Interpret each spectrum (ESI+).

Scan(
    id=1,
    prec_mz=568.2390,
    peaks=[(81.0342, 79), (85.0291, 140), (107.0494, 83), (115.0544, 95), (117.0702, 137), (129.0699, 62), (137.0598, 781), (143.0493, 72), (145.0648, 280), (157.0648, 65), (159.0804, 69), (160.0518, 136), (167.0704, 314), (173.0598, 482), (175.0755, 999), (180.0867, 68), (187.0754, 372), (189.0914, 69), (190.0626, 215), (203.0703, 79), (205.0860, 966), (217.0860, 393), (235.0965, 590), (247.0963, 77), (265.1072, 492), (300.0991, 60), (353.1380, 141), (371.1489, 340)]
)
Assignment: [M+NH4]+ of C27H34O12; a weak lead is Isoeucommin A, COc1cc(C2OCC3C(c4cc(OC)c(O)c(OC)c4)OCC23)ccc1OC1OC(CO)C(O)C(O)C1O or something close to it. Confidence 0.52. Collision energy 27.5.
Chance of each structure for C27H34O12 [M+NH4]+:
  Isoeucommin A, COc1cc(C2OCC3C(c4cc(OC)c(O)c(OC)c4)OCC23)ccc1OC1OC(CO)C(O)C(O)C1O 0.26
  Eucommin A, COc1cc(C2OCC3C(c4cc(OC)c(OC5OC(CO)C(O)C(O)C5O)c(OC)c4)OCC23)ccc1O 0.11
  none of these 0.63
Annotated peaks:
  m/z 81.0342 C5H5O+
  m/z 85.0291 C4H5O2+
  m/z 107.0494 C7H7O+
  m/z 115.0544 C9H7+
  m/z 117.0702 C9H9+
  m/z 129.0699 C10H9+
  m/z 137.0598 C8H9O2+
  m/z 143.0493 C10H7O+
  m/z 145.0648 C10H9O+
  m/z 157.0648 C11H9O+
  m/z 159.0804 C11H11O+
  m/z 160.0518 C10H8O2+•
  m/z 167.0704 C9H11O3+
  m/z 173.0598 C11H9O2+
  m/z 175.0755 C11H11O2+
  m/z 180.0867 C6H14NO5+
  m/z 187.0754 C12H11O2+
  m/z 189.0914 C12H13O2+
  m/z 190.0626 C11H10O3+•
  m/z 203.0703 C12H11O3+
  m/z 205.0860 C12H13O3+
  m/z 217.0860 C13H13O3+
  m/z 235.0965 C13H15O4+
  m/z 247.0963 C14H15O4+
  m/z 265.1072 C14H17O5+
  m/z 371.1489 C21H23O6+ (C6H15NO6 lost)

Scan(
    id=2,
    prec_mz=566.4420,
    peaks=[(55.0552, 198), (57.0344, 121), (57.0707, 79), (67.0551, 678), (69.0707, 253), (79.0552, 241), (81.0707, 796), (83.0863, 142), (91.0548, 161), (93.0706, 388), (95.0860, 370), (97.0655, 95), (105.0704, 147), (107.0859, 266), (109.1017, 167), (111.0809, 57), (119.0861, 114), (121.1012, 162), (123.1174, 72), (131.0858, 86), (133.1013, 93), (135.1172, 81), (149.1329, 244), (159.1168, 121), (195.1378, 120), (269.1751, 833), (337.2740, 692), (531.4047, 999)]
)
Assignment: Ion formula probably C33H60NO6+. Collision energy 27.5.
Annotated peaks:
  m/z 55.0552 C4H7+
  m/z 57.0344 C3H5O+
  m/z 57.0707 C4H9+
  m/z 67.0551 C5H7+
  m/z 69.0707 C5H9+
  m/z 79.0552 C6H7+
  m/z 81.0707 C6H9+
  m/z 83.0863 C6H11+
  m/z 91.0548 C7H7+
  m/z 93.0706 C7H9+
  m/z 95.0860 C7H11+
  m/z 97.0655 C6H9O+
  m/z 105.0704 C8H9+
  m/z 107.0859 C8H11+
  m/z 109.1017 C8H13+
  m/z 111.0809 C7H11O+
  m/z 119.0861 C9H11+
  m/z 121.1012 C9H13+
  m/z 123.1174 C9H15+
  m/z 131.0858 C10H11+
  m/z 133.1013 C10H13+
  m/z 135.1172 C10H15+
  m/z 149.1329 C11H17+
  m/z 159.1168 C12H15+
  m/z 195.1378 C12H19O2+
  m/z 269.1751 C15H25O4+
  m/z 337.2740 C21H37O3+
  m/z 531.4047 C33H55O5+ (H2O + NH3 lost)

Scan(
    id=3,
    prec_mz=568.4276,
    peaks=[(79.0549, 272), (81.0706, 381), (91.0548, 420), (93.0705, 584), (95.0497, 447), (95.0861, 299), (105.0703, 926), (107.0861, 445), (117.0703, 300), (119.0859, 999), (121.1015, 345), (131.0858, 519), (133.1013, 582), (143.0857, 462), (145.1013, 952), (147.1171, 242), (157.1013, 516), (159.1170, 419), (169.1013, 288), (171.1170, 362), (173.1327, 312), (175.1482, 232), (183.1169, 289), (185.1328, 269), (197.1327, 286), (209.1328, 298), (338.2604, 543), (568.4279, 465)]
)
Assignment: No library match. Ranked ion formulas (unconfirmed): C36H59NO2P+ (100% of fragment height). By mass alone: 173.1327 C13H17+, 171.1170 C13H15+, 169.1013 C13H13+, 159.1170 C12H15+, 157.1013 C12H13+, 147.1171 C11H15+, 145.1013 C11H13+, 143.0857 C11H11+, 133.1013 C10H13+, 131.0858 C10H11+, 121.1015 C9H13+, 119.0859 C9H11+, 117.0703 C9H9+, 107.0861 C8H11+, 105.0703 C8H9+, 95.0861 C7H11+, 95.0497 C6H7O+, 93.0705 C7H9+, 91.0548 C7H7+, 81.0706 C6H9+, 79.0549 C6H7+. Collision energy 27.5.

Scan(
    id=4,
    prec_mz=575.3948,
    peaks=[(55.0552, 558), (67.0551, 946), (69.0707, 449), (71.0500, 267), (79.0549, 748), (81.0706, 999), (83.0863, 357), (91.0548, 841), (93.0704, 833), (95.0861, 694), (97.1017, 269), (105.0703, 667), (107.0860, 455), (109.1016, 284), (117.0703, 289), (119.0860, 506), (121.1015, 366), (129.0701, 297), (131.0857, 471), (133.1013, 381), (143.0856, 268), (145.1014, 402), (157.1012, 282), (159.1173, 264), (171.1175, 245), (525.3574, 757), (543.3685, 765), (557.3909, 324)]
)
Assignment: C34H55O7+; most likely C34H54O7 as [M+H]+. No structure assigned. Confidence 0.76. Collision energy 27.5.
Annotated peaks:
  m/z 55.0552 C4H7+
  m/z 67.0551 C5H7+
  m/z 69.0707 C5H9+
  m/z 71.0500 C4H7O+
  m/z 79.0549 C6H7+
  m/z 81.0706 C6H9+
  m/z 83.0863 C6H11+
  m/z 91.0548 C7H7+
  m/z 93.0704 C7H9+
  m/z 95.0861 C7H11+
  m/z 97.1017 C7H13+
  m/z 105.0703 C8H9+
  m/z 107.0860 C8H11+
  m/z 109.1016 C8H13+
  m/z 117.0703 C9H9+
  m/z 119.0860 C9H11+
  m/z 121.1015 C9H13+
  m/z 129.0701 C10H9+
  m/z 131.0857 C10H11+
  m/z 133.1013 C10H13+
  m/z 143.0856 C11H11+
  m/z 145.1014 C11H13+
  m/z 157.1012 C12H13+
  m/z 159.1173 C12H15+
  m/z 171.1175 C13H15+
  m/z 525.3574 C33H49O5+ (CH6O2 lost)
  m/z 543.3685 C33H51O6+ (CH4O lost)

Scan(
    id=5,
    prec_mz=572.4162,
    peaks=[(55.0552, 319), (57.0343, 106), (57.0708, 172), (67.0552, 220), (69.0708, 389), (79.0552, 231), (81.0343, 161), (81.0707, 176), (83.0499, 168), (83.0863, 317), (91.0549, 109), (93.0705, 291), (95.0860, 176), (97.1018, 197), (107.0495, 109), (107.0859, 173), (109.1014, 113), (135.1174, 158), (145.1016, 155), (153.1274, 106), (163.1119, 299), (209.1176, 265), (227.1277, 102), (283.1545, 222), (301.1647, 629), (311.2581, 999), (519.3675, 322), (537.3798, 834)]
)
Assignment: Ion formula probably C31H58NO8+. Collision energy 27.5.
Annotated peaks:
  m/z 55.0552 C4H7+
  m/z 57.0343 C3H5O+
  m/z 57.0708 C4H9+
  m/z 67.0552 C5H7+
  m/z 69.0708 C5H9+
  m/z 79.0552 C6H7+
  m/z 81.0343 C5H5O+
  m/z 81.0707 C6H9+
  m/z 83.0499 C5H7O+
  m/z 83.0863 C6H11+
  m/z 91.0549 C7H7+
  m/z 93.0705 C7H9+
  m/z 95.0860 C7H11+
  m/z 97.1018 C7H13+
  m/z 107.0495 C7H7O+
  m/z 107.0859 C8H11+
  m/z 109.1014 C8H13+
  m/z 135.1174 C10H15+
  m/z 145.1016 C11H13+
  m/z 153.1274 C10H17O+
  m/z 163.1119 C11H15O+
  m/z 209.1176 C12H17O3+
  m/z 227.1277 C12H19O4+
  m/z 283.1545 C15H23O5+
  m/z 301.1647 C15H25O6+
  m/z 311.2581 C19H35O3+
  m/z 519.3675 C31H51O6+ (2 H2O + NH3 lost)
  m/z 537.3798 C31H53O7+ (H2O + NH3 lost)

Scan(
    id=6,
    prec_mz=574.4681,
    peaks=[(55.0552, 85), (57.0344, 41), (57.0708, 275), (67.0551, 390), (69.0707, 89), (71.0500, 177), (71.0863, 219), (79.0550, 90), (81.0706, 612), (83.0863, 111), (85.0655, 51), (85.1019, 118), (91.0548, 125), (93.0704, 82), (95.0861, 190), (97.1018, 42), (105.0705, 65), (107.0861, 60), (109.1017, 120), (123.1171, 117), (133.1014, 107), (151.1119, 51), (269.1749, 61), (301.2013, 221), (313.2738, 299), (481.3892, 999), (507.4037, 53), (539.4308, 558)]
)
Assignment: Ion formula probably C32H64NO7+. Collision energy 27.5.
Annotated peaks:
  m/z 55.0552 C4H7+
  m/z 57.0344 C3H5O+
  m/z 57.0708 C4H9+
  m/z 67.0551 C5H7+
  m/z 69.0707 C5H9+
  m/z 71.0500 C4H7O+
  m/z 71.0863 C5H11+
  m/z 79.0550 C6H7+
  m/z 81.0706 C6H9+
  m/z 83.0863 C6H11+
  m/z 85.0655 C5H9O+
  m/z 85.1019 C6H13+
  m/z 91.0548 C7H7+
  m/z 93.0704 C7H9+
  m/z 95.0861 C7H11+
  m/z 97.1018 C7H13+
  m/z 105.0705 C8H9+
  m/z 107.0861 C8H11+
  m/z 109.1017 C8H13+
  m/z 123.1171 C9H15+
  m/z 133.1014 C10H13+
  m/z 151.1119 C10H15O+
  m/z 269.1749 C15H25O4+
  m/z 301.2013 C16H29O5+
  m/z 313.2738 C19H37O3+
  m/z 481.3892 C29H53O5+ (C3H11NO2 lost)
  m/z 539.4308 C32H59O6+ (H2O + NH3 lost)

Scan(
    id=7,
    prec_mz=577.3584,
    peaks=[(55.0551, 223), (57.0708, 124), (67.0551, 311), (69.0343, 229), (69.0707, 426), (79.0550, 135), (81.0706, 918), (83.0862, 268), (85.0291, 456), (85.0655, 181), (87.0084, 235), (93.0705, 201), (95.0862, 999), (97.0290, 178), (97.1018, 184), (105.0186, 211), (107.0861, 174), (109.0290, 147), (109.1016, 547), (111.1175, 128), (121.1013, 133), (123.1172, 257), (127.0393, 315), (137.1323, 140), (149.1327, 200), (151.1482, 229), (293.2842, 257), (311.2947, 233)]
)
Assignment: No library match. No confident formula. By mass alone: 151.1482 C11H19+, 149.1327 C11H17+, 137.1323 C10H17+, 127.0393 C6H7O3+, 123.1172 C9H15+, 121.1013 C9H13+, 111.1175 C8H15+, 109.1016 C8H13+, 109.0290 C6H5O2+, 107.0861 C8H11+, 105.0186 C3H5O4+, 97.1018 C7H13+, 97.0290 C5H5O2+, 95.0862 C7H11+, 93.0705 C7H9+, 87.0084 C3H3O3+, 85.0655 C5H9O+, 85.0291 C4H5O2+, 83.0862 C6H11+. Collision energy 27.5.

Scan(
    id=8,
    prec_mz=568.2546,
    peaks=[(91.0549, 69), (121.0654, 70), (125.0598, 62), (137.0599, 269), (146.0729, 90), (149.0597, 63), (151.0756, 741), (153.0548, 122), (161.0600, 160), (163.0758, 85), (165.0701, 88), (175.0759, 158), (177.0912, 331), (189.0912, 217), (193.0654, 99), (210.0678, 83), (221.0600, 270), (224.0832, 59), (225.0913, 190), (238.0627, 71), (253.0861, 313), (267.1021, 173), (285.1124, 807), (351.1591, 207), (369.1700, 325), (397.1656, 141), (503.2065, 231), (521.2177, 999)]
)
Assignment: Ion formula probably C31H38NO9+. Confidence 0.65. Collision energy 27.5.
Chance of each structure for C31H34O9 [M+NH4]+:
  Lappaol b, COc1cc(C2Oc3c(OC)cc(CC4C(=O)OCC4Cc4ccc(OC)c(OC)c4)cc3C2CO)ccc1O 0.38
  COc1cc(C2Oc3cc(CC4C(=O)OCC4Cc4ccc(OC)c(OC)c4)cc(OC)c3C2CO)ccc1O 0.09
  none of these 0.53
Annotated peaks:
  m/z 91.0549 C7H7+
  m/z 121.0654 C8H9O+
  m/z 125.0598 C7H9O2+
  m/z 137.0599 C8H9O2+
  m/z 149.0597 C9H9O2+
  m/z 151.0756 C9H11O2+
  m/z 153.0548 C8H9O3+
  m/z 161.0600 C10H9O2+
  m/z 163.0758 C10H11O2+
  m/z 165.0701 C13H9+
  m/z 175.0759 C11H11O2+
  m/z 177.0912 C11H13O2+
  m/z 189.0912 C12H13O2+
  m/z 193.0654 C14H9O+
  m/z 221.0600 C15H9O2+
  m/z 225.0913 C15H13O2+
  m/z 253.0861 C16H13O3+
  m/z 267.1021 C17H15O3+
  m/z 285.1124 C17H17O4+
  m/z 351.1591 C22H23O4+
  m/z 369.1700 C22H25O5+ (C9H13NO4 lost)
  m/z 397.1656 C23H25O6+ (C8H13NO3 lost)
  m/z 503.2065 C30H31O7+ (CH7NO2 lost)
  m/z 521.2177 C30H33O8+ (CH5NO lost)

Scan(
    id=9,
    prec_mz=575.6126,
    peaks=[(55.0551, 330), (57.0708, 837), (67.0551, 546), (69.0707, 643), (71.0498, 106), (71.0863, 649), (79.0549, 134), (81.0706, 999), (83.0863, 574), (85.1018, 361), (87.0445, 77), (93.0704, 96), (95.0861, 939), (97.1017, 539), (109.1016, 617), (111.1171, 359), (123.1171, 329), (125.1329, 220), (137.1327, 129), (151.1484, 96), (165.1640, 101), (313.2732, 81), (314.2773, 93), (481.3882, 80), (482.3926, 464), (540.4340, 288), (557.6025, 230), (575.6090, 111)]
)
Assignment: Ion formula probably C40H79O+. Confidence 0.81. Collision energy 27.5.
Annotated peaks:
  m/z 55.0551 C4H7+
  m/z 57.0708 C4H9+
  m/z 67.0551 C5H7+
  m/z 69.0707 C5H9+
  m/z 71.0498 C4H7O+
  m/z 71.0863 C5H11+
  m/z 79.0549 C6H7+
  m/z 81.0706 C6H9+
  m/z 83.0863 C6H11+
  m/z 85.1018 C6H13+
  m/z 93.0704 C7H9+
  m/z 95.0861 C7H11+
  m/z 97.1017 C7H13+
  m/z 109.1016 C8H13+
  m/z 111.1171 C8H15+
  m/z 123.1171 C9H15+
  m/z 125.1329 C9H17+
  m/z 137.1327 C10H17+
  m/z 151.1484 C11H19+
  m/z 165.1640 C12H21+
  m/z 557.6025 C40H77+ (H2O lost)
  m/z 575.6090 precursor

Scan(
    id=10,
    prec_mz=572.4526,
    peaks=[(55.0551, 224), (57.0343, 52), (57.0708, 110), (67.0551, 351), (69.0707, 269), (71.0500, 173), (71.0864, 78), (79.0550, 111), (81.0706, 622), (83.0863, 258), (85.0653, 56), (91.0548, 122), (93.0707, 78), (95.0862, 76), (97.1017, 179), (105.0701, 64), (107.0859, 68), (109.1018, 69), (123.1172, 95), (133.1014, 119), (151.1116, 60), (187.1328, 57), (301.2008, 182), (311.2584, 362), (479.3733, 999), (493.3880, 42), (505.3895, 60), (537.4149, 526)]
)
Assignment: Ion formula probably C32H62NO7+. Collision energy 27.5.
Annotated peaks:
  m/z 55.0551 C4H7+
  m/z 57.0343 C3H5O+
  m/z 57.0708 C4H9+
  m/z 67.0551 C5H7+
  m/z 69.0707 C5H9+
  m/z 71.0500 C4H7O+
  m/z 71.0864 C5H11+
  m/z 79.0550 C6H7+
  m/z 81.0706 C6H9+
  m/z 83.0863 C6H11+
  m/z 85.0653 C5H9O+
  m/z 91.0548 C7H7+
  m/z 93.0707 C7H9+
  m/z 95.0862 C7H11+
  m/z 97.1017 C7H13+
  m/z 105.0701 C8H9+
  m/z 107.0859 C8H11+
  m/z 109.1018 C8H13+
  m/z 123.1172 C9H15+
  m/z 133.1014 C10H13+
  m/z 151.1116 C10H15O+
  m/z 187.1328 C10H19O3+
  m/z 301.2008 C16H29O5+
  m/z 311.2584 C19H35O3+
  m/z 479.3733 C29H51O5+ (C3H11NO2 lost)
  m/z 505.3895 C31H53O5+ (CH9NO2 lost)
  m/z 537.4149 C32H57O6+ (H2O + NH3 lost)

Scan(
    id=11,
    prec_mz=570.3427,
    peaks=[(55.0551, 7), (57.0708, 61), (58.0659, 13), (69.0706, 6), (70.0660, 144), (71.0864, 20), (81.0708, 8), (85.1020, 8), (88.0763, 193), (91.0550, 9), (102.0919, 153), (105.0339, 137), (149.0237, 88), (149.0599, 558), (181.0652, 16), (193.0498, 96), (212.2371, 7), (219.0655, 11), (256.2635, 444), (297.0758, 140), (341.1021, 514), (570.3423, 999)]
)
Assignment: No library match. Ranked ion formulas (unconfirmed): C33H48NO7+ (80% of fragment height). Assuming C33H48NO7+: assigned ions: 341.1021 C19H17O6+, 297.0758 C17H13O5+, 256.2635 C16H34NO+, 193.0498 C10H9O4+, 149.0599 C9H9O2+, 149.0237 C8H5O3+, 105.0339 C7H5O+, 102.0919 C5H12NO+, 88.0763 C4H10NO+, 70.0660 C4H8N+, 57.0708 C4H9+. Collision energy 27.5.

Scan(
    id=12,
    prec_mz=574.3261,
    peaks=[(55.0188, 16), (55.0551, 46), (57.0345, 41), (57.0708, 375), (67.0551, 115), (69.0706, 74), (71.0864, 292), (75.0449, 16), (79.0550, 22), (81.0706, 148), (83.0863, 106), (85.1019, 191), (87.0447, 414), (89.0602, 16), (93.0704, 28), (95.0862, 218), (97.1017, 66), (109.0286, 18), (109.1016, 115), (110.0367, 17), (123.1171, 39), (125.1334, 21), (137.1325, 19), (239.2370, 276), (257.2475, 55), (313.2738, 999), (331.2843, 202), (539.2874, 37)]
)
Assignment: Tentatively the lipid SQMG 16:0 (C25H48O11S, [M+NH4]+). Confidence 0.67. Collision energy 27.5.
Annotated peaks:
  m/z 55.0551 C4H7+
  m/z 57.0345 C3H5O+
  m/z 57.0708 C4H9+
  m/z 67.0551 C5H7+
  m/z 69.0706 C5H9+
  m/z 71.0864 C5H11+
  m/z 81.0706 C6H9+
  m/z 83.0863 C6H11+
  m/z 85.1019 C6H13+
  m/z 87.0447 C4H7O2+
  m/z 95.0862 C7H11+
  m/z 97.1017 C7H13+
  m/z 109.1016 C8H13+
  m/z 239.2370 C16H31O+
  m/z 257.2475 C16H33O2+
  m/z 313.2738 C19H37O3+
  m/z 331.2843 C19H39O4+

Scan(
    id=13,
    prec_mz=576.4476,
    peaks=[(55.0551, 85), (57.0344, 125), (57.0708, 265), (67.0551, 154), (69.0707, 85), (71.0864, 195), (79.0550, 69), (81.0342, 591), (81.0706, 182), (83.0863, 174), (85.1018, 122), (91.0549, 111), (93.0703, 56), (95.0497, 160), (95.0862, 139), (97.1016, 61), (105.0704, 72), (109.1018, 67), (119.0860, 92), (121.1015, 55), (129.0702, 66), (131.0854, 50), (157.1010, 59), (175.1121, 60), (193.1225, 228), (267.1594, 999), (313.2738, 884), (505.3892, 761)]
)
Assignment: Ion formula probably C31H62NO8+. Collision energy 27.5.
Annotated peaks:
  m/z 55.0551 C4H7+
  m/z 57.0344 C3H5O+
  m/z 57.0708 C4H9+
  m/z 67.0551 C5H7+
  m/z 69.0707 C5H9+
  m/z 71.0864 C5H11+
  m/z 79.0550 C6H7+
  m/z 81.0342 C5H5O+
  m/z 81.0706 C6H9+
  m/z 83.0863 C6H11+
  m/z 85.1018 C6H13+
  m/z 91.0549 C7H7+
  m/z 93.0703 C7H9+
  m/z 95.0497 C6H7O+
  m/z 95.0862 C7H11+
  m/z 97.1016 C7H13+
  m/z 105.0704 C8H9+
  m/z 109.1018 C8H13+
  m/z 119.0860 C9H11+
  m/z 121.1015 C9H13+
  m/z 129.0702 C10H9+
  m/z 131.0854 C10H11+
  m/z 157.1010 C12H13+
  m/z 175.1121 C12H15O+
  m/z 193.1225 C12H17O2+
  m/z 267.1594 C15H23O4+
  m/z 313.2738 C19H37O3+
  m/z 505.3892 C31H53O5+ (H9NO3 lost)

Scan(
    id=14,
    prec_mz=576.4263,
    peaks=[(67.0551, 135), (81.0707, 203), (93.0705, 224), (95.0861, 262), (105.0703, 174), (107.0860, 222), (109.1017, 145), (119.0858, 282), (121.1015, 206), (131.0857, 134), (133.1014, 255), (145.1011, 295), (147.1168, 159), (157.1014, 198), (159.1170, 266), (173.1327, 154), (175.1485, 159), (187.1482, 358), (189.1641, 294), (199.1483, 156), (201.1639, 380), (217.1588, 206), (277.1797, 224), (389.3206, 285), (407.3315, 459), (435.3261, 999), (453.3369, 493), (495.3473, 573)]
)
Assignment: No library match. No confident formula. By mass alone: 173.1327 C13H17+, 159.1170 C12H15+, 157.1014 C12H13+, 147.1168 C11H15+, 145.1011 C11H13+, 133.1014 C10H13+, 131.0857 C10H11+, 121.1015 C9H13+, 119.0858 C9H11+, 109.1017 C8H13+, 107.0860 C8H11+, 105.0703 C8H9+, 95.0861 C7H11+, 93.0705 C7H9+. Collision energy 27.5.

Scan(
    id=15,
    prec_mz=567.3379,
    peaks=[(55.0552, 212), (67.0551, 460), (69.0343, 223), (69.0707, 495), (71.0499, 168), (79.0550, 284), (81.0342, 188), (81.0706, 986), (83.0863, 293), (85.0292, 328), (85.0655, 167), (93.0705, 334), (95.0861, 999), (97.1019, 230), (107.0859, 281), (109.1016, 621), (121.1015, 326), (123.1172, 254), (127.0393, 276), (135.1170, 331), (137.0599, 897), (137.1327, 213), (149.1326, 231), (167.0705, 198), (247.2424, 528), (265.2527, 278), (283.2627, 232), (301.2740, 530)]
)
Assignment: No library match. No confident formula. By mass alone: 149.1326 C11H17+, 137.1327 C10H17+, 135.1170 C10H15+, 127.0393 C6H7O3+, 123.1172 C9H15+, 121.1015 C9H13+, 109.1016 C8H13+, 107.0859 C8H11+, 97.1019 C7H13+, 95.0861 C7H11+, 93.0705 C7H9+, 85.0655 C5H9O+, 81.0342 C5H5O+. Collision energy 27.5.

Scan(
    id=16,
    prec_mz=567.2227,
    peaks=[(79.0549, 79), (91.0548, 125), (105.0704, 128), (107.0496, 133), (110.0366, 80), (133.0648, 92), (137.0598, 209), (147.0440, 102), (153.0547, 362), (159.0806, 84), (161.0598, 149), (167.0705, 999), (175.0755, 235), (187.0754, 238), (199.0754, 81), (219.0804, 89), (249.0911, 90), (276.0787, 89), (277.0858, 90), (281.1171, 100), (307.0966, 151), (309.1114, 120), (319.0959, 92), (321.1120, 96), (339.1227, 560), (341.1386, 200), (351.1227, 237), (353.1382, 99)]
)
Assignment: Ion formula probably C31H35O10+. Confidence 0.77. Collision energy 27.5.
Annotated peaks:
  m/z 79.0549 C6H7+
  m/z 91.0548 C7H7+
  m/z 105.0704 C8H9+
  m/z 107.0496 C7H7O+
  m/z 133.0648 C9H9O+
  m/z 137.0598 C8H9O2+
  m/z 147.0440 C9H7O2+
  m/z 153.0547 C8H9O3+
  m/z 159.0806 C11H11O+
  m/z 161.0598 C10H9O2+
  m/z 167.0705 C9H11O3+
  m/z 175.0755 C11H11O2+
  m/z 187.0754 C12H11O2+
  m/z 199.0754 C13H11O2+
  m/z 219.0804 C16H11O+
  m/z 249.0911 C17H13O2+
  m/z 277.0858 C18H13O3+
  m/z 281.1171 C18H17O3+
  m/z 307.0966 C19H15O4+
  m/z 321.1120 C20H17O4+
  m/z 339.1227 C20H19O5+
  m/z 341.1386 C20H21O5+
  m/z 351.1227 C21H19O5+
  m/z 353.1382 C21H21O5+

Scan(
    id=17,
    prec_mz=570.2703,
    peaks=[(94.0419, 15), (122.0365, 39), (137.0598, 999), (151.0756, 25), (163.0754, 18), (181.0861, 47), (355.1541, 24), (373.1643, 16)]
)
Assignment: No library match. Ranked ion formulas (unconfirmed): C31H40NO9+ (100% of fragment height). Assuming C31H40NO9+: assigned ions: 181.0861 C10H13O3+, 137.0598 C8H9O2+. Collision energy 27.5.

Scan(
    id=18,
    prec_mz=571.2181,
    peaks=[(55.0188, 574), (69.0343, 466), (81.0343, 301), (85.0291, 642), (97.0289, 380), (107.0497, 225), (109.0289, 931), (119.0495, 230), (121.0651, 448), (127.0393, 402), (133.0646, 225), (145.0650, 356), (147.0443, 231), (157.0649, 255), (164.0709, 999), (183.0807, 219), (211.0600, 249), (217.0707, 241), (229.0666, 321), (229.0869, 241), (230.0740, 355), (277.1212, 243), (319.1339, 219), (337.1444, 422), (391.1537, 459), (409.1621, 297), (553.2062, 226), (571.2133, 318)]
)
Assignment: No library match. No confident formula. By mass alone: 127.0393 C6H7O3+, 121.0651 C8H9O+, 109.0289 C6H5O2+, 107.0497 C7H7O+, 97.0289 C5H5O2+, 85.0291 C4H5O2+. Collision energy 27.5.

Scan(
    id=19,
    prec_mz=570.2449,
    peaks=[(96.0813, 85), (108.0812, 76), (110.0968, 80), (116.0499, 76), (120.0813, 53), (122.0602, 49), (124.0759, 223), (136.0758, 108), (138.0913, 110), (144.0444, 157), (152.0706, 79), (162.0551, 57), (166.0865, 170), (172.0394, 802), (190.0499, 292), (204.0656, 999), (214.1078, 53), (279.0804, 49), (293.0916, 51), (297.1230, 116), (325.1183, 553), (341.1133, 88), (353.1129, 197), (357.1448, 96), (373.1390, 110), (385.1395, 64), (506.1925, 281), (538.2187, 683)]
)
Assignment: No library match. Ranked ion formulas (unconfirmed): C29H36N3O9+ (93% of fragment height). Neutral losses: CH4O to 538.2187. By mass alone: 152.0706 C8H10NO2+, 138.0913 C8H12NO+, 136.0758 C8H10NO+, 124.0759 C7H10NO+, 120.0813 C8H10N+, 116.0499 C8H6N+, 110.0968 C7H12N+, 108.0812 C7H10N+, 96.0813 C6H10N+. Collision energy 27.5.

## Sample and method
Species named by the depositors: Forsythia viridissima
Instrument: Q Exactive
Dataset: Reference metabolome of Forsythia viridissima, several tissues, redundant spectra removed
